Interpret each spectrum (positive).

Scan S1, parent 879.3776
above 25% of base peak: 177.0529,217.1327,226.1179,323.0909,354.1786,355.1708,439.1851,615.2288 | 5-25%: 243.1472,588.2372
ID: Unknown. RT 5.7 min.

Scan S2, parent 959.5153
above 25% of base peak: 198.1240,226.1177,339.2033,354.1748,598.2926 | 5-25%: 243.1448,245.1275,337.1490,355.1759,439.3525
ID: Unassigned. RT 5.7 min.

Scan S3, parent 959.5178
above 25% of base peak: 207.1729 [C14H23O+],226.1182 [C12H18O4+•],354.1758,421.3454 [C30H45O+],439.3553 [C30H47O2+],440.3605,457.3656 [C30H49O3+],458.3658 | 5-25%: 205.1573 [C14H21O+],462.2637
ID: Tentatively CC1OC(OC2C(OC3C(OC4CCC5(C)C(CCC6(C)C5CC=C5C7CC(C)(CO)CC(O)C7(C)CCC56C)C4(C)CO)OC(C(=O)O)C(O)C3O)OC(CO)C(O)C2O)C(O)C(O)C1O or a related isomer (C48H78O19, [M+H]+). RT 5.8 min.
Ranked candidates for C48H78O19 [M+H]+: CC1OC(OC2C(OC3C(OC4CCC5(C)C(CCC6(C)C5CC=C5C7CC(C)(CO)CC(O)C7(C)CCC56C)C4(C)CO)OC(C(=O)O)C(O)C3O)OC(CO)C(O)C2O)C(O)C(O)C1O, p=0.26 | soyasaponin A3, CC1OC(OC2C(OC3C(OC4CCC5(C)C(CCC6(C)C5CC=C5C7CC(C)(C)C(O)C(O)C7(C)CCC56C)C4(C)CO)OC(C(=O)O)C(O)C3O)OC(CO)C(O)C2O)C(O)C(O)C1O, p=0.11 | CC1OC(OC2C(OC3C(OC4CCC5(C)C(CCC6(C)C5CC=C5C7CC(C)(CO)C(C)C(O)C7(C)CCC56C)C4CO)OC(C(=O)O)C(O)C3O)OC(CO)C(O)C2O)C(O)C(O)C1O, p=0.05 | something else, p=0.58

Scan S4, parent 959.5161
above 25% of base peak: 226.1177 [C12H18O4+•],354.1769,421.3433 [C30H45O+],439.3557 [C30H47O2+],457.3674 [C30H49O3+],462.2697,598.3018 | 5-25%: 227.1205,440.3549,555.2403 [C27H39O12+]
ID: The ion is C48H79O19+. A better scan would help confirm this. RT 5.8 min.

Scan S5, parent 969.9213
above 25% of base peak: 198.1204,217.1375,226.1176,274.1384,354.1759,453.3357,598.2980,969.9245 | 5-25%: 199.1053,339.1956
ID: No confident match or formula. RT 5.9 min.

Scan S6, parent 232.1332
above 25% of base peak: 189.0782 [C11H11NO2+•],204.1018 [C12H14NO2+ (C2H4 lost)] | 5-25%: 135.1045,158.0967 [C11H12N+ (C3H6O2 lost)],161.0823 [C10H11NO+•],175.0984 [C11H13NO+•],176.1068 [C11H14NO+ (C3H4O lost)],202.0873,205.1039,232.1317 [C14H18NO2+ precursor]
ID: Ion C14H18NO2+, likely [M+H]+ of C14H17NO2; structure open. RT 5.9 min.
Ranked candidates for C14H17NO2 [M+H]+: 6-ethoxy-2,2,4-trimethylquinolin-8-one, CCOC1=CC(=O)C2=NC(C)(C)C=C(C)C2=C1, p=0.17 | something else, p=0.83

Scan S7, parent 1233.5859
above 25% of base peak: 169.0495 [C8H9O4+],229.0702 [C10H13O6+],289.0911 [C12H17O8+] | 5-25%: 109.0265,127.0384 [C6H7O3+],187.0597 [C8H11O5+],211.0603 [C10H11O5+],226.1189 [C12H18O4+•],354.1775,439.3533 [C30H47O2+]
ID: Ion C59H93O27+, likely [M+H]+ of C59H92O27; structure open. Likely class: Organooxygen compounds. RT 6.1 min.
Ranked candidates for C59H92O27 [M+H]+: CC(=O)OCC1OC(OC2C(O)COC(OC3C(O)C(C)(C)CC4C5=CCC6C7(C)CCC(OC8OC(C(=O)O)C(O)C(O)C8OC8OC(CO)C(O)C(O)C8O)C(C)(CO)C7CCC6(C)C5(C)CCC43C)C2O)C(O)C(OC(C)=O)C1OC(C)=O (in silico), p=0.12 | CC(=O)OCC1OC(OC2C(O)COC(OC3C(O)C(C)(C)CC4C5=CCC6C7(C)CCC(OC8OC(C(=O)O)C(O)C(O)C8OC8OC(CO)C(O)C(O)C8O)C(C)(CO)C7CCC6(C)C5(C)CCC43C)C2O)C(OC(C)=O)C(OC(C)=O)C1O (in silico), p=0.05 | something else, p=0.83

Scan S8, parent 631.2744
above 25% of base peak: 287.1381 [C16H19N2O3+],313.1165 [C17H17N2O4+],458.1656 [C23H26N2O8+•],459.1749 [C23H27N2O8+ (C11H12N2 lost)],460.1839 [C26H26N3O5+ (C8H13NO3 lost)],599.2446 [C33H35N4O7+ (CH4O lost)],600.2450 | 5-25%: 269.0831,345.1402 [C13H21N4O7+],417.1623 [C21H25N2O7+]
ID: [M+H]+ of C34H38N4O8; best candidate, uncertain: C=CC1=C(C)C(=Cc2[nH]c(C3c4[nH]c(CC5NC(=O)C(C)=C5CCO)c(C)c4C(=O)C3C(=O)OC)c(CCC(=O)O)c2C)NC1=O. Likely class: Tetrapyrroles and derivatives. RT 6.1 min.
Ranked candidates for C34H38N4O8 [M+H]+: C=CC1=C(C)C(=Cc2[nH]c(C3c4[nH]c(CC5NC(=O)C(C)=C5CCO)c(C)c4C(=O)C3C(=O)OC)c(CCC(=O)O)c2C)NC1=O, p=0.63 | C=CC1=C(C)C(c2[nH]c(C3c4[nH]c(Cc5[nH]c(C=O)c(C)c5CCO)c(C)c4C(=O)C3C(=O)OC)c(CCC(=O)O)c2C)NC1=O, p=0.04 | something else, p=0.33

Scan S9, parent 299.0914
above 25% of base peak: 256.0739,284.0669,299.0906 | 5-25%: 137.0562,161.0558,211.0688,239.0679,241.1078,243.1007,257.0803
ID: The ion is C17H15O5+. RT 6.2 min.

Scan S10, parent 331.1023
above 25% of base peak: 97.0285 [C5H5O2+],109.0272 [C6H5O2+],127.0386 [C6H7O3+] | 5-25%: 111.0302,128.0433,133.1042,139.0366,161.0769,169.0521,243.0713 [C7H15O9+ (C7H4 lost)]
ID: Ion C14H19O9+, likely [M+H]+ of C14H18O9; structure open. A better scan would help confirm this. RT 6.4 min.

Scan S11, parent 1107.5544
above 25% of base peak: 163.0600 [C6H11O5+],421.3470 [C30H45O+],439.3548 [C30H47O2+],440.3584,457.3663 [C30H49O3+] | 5-25%: 145.0493 [C6H9O4+],169.0486 [C8H9O4+],422.3481,458.3671,615.3837 [C36H55O8+]
ID: Tentatively CC1(C)CC2C3=CCC4C5(C)CCC(OC6OC(C(=O)O)C(O)C(O)C6OC6OC(CO)C(O)C(O)C6O)C(C)(CO)C5CCC4(C)C3(C)CCC2(C)C(OC2OCC(O)C(O)C2OC2OC(CO)C(O)C(O)C2O)C1O or a related isomer (C53H86O24, [M+H]+). RT 6.4 min.
Ranked candidates for C53H86O24 [M+H]+: Soyasaponin A2, CC1(C)CC2C3=CCC4C5(C)CCC(OC6OC(C(=O)O)C(O)C(O)C6OC6OC(CO)C(O)C(O)C6O)C(C)(CO)C5CCC4(C)C3(C)CCC2(C)C(OC2OCC(O)C(OC3OC(CO)C(O)C(O)C3O)C2O)C1O, p=0.30 | CC1(C)CC2C3=CCC4C5(C)CCC(OC6OC(C(=O)O)C(O)C(O)C6OC6OC(CO)C(O)C(O)C6O)C(C)(CO)C5CCC4(C)C3(C)CCC2(C)C(OC2OCC(O)C(O)C2OC2OC(CO)C(O)C(O)C2O)C1O, p=0.15 | CC1(C)CC2C3=CCC4C5(C)CCC(OC6OC(C(=O)O)C(O)C(O)C6OC6OC(CO)C(O)C(O)C6OC6OC(CO)C(O)C(O)C6O)C(C)(CO)C5CCC4(C)C3(C)CCC2(C)C(OC2OCC(O)C(O)C2O)C1O, p=0.10 | something else, p=0.45

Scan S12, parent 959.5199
above 25% of base peak: 127.0363,141.0169 [C6H5O4+],169.0482 [C8H9O4+],331.1006 [C14H19O9+],421.3429 [C30H45O+],439.3578 [C30H47O2+],440.3582,455.3523 [C30H47O3+],457.3673 [C30H49O3+],458.3766 [C30H50O3+•]
ID: Ion C48H79O19+, likely [M+H]+ of C48H78O19; structure open. RT 6.4 min.
Ranked candidates for C48H78O19 [M+H]+: CC1OC(OC2C(OC3C(OC4CCC5(C)C(CCC6(C)C5CC=C5C7CC(C)(CO)CC(O)C7(C)CCC56C)C4(C)CO)OC(C(=O)O)C(O)C3O)OC(CO)C(O)C2O)C(O)C(O)C1O, p=0.15 | soyasaponin A3, CC1OC(OC2C(OC3C(OC4CCC5(C)C(CCC6(C)C5CC=C5C7CC(C)(C)C(O)C(O)C7(C)CCC56C)C4(C)CO)OC(C(=O)O)C(O)C3O)OC(CO)C(O)C2O)C(O)C(O)C1O, p=0.08 | something else, p=0.77

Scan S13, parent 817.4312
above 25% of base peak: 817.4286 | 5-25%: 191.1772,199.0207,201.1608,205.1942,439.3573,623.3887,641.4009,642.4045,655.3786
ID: Losses from the precursor: C6H10O5 to 655.3786, C6H8O6 to 641.4009. RT 6.5 min.

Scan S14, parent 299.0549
above 25% of base peak: 299.0548 [C16H11O6+ precursor] | 5-25%: 119.0489 [C8H7O+ (C8H4O5 lost)],123.0070,147.0421,241.0494 [C14H9O4+ (C2H2O2 lost)],243.0656 [C14H11O4+ (C2O2 lost)],269.0445 [C15H9O5+ (CH2O lost)],271.0569 | below 5%: 197.0590 [C13H9O2+ (C3H2O4 lost)],225.0539 [C14H9O3+ (C2H2O3 lost)]
ID: [M+H]+ of C16H10O6; best candidate, uncertain: Irilone, O=c1c(-c2ccc(O)cc2)coc2cc3c(c(O)c12)OCO3. Likely class: Isoflavonoids. RT 6.6 min.
Ranked candidates for C16H10O6 [M+H]+: Irilone, O=c1c(-c2ccc(O)cc2)coc2cc3c(c(O)c12)OCO3, p=0.62 | 8,9-dihydroxy-7-phenyl-[1,3]dioxolo[4,5-g]chromen-6-one, O=c1oc2cc3c(c(O)c2c(O)c1-c1ccccc1)OCO3, p=0.03 | something else, p=0.35

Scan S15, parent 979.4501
above 25% of base peak: 361.0371,977.4303,979.4481 [C47H72NaO20+ precursor] | 5-25%: 189.1614,191.1776,203.0128,362.0397,377.0263,439.3586 [C30H47O2+],641.4062
ID: [M+Na]+ of C47H72O20; probably Betavulgaroside III, CC1(C)CCC2(C(=O)OC3OC(CO)C(O)C(O)C3O)CCC3(C)C(=CCC4C5(C)CCC(OC6OC(C(=O)O)C(O)C(OC(OCC(=O)O)C(O)C(=O)O)C6O)C(C)(C)C5CCC43C)C2C1 or a near isomer. Likely class: Prenol lipids. RT 6.6 min.
Ranked candidates for C47H72O20 [M+Na]+: Betavulgaroside III, CC1(C)CCC2(C(=O)OC3OC(CO)C(O)C(O)C3O)CCC3(C)C(=CCC4C5(C)CCC(OC6OC(C(=O)O)C(O)C(OC(OCC(=O)O)C(O)C(=O)O)C6O)C(C)(C)C5CCC43C)C2C1, p=0.72 | something else, p=0.28

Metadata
Study organism: Mus musculus
Acquired on: maXis
Preparation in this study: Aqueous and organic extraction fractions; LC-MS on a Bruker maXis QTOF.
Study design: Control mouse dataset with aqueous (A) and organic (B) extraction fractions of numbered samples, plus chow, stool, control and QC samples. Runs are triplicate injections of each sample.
This injection: extract: aqueous; material: chow diet
Data set: Mouse dataset
Tags: Mouse
MassIVE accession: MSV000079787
